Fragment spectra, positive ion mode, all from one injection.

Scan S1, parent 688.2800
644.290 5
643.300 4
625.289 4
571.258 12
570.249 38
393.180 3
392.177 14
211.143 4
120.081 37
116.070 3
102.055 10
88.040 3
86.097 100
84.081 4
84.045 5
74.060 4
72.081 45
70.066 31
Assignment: Small ions: 120.081 C8H10N+, 102.055 C4H8NO2+, 86.097 C5H12N+, 72.081 C4H10N+, 70.066 C4H8N+. Often a marker: 120.081 (phenylalanine immonium), 86.097 (leucine or isoleucine immonium), 70.066 (proline immonium); isomers are possible. Retention 690 s.

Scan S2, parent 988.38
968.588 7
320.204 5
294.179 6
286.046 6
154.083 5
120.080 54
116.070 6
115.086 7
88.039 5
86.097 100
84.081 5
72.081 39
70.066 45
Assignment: Small ions: 120.080 C8H10N+, 116.070 C5H10NO2+, 115.086 C5H11N2O+, 86.097 C5H12N+, 72.081 C4H10N+, 70.066 C4H8N+. Often a marker: 120.080 (phenylalanine immonium), 86.097 (leucine or isoleucine immonium), 70.066 (proline immonium); isomers are possible. Retention 692 s.

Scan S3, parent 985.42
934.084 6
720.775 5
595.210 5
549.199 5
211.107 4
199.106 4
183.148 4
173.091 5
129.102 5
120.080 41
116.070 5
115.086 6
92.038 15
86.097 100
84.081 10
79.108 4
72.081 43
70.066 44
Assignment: Small ions: 120.080 C8H10N+, 116.070 C5H10NO2+, 115.086 C5H11N2O+, 86.097 C5H12N+, 84.081 C5H10N+, 72.081 C4H10N+, 70.066 C4H8N+. Often a marker: 120.080 (phenylalanine immonium), 86.097 (leucine or isoleucine immonium), 70.066 (proline immonium); isomers are possible. Retention 694 s.

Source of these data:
Source: Nostoc punctiforme
MS platform: Q Exactive
Study design: Nostoc punctiforme wild type and a pks2 knockout mutant were grown on nitrogen-replete (BG11) and nitrogen-free (BG110) agar. Colonies and surrounding agar were extracted to compare metabolite profiles between mutant and wild type.
Preparation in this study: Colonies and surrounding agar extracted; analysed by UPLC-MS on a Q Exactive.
Strain: ATCC 29133 (PCC 73102)
Genotype: pks2 knockout
Extract: agar surrounding colonies
Study: Nostoc punctiforme ATCC 29133
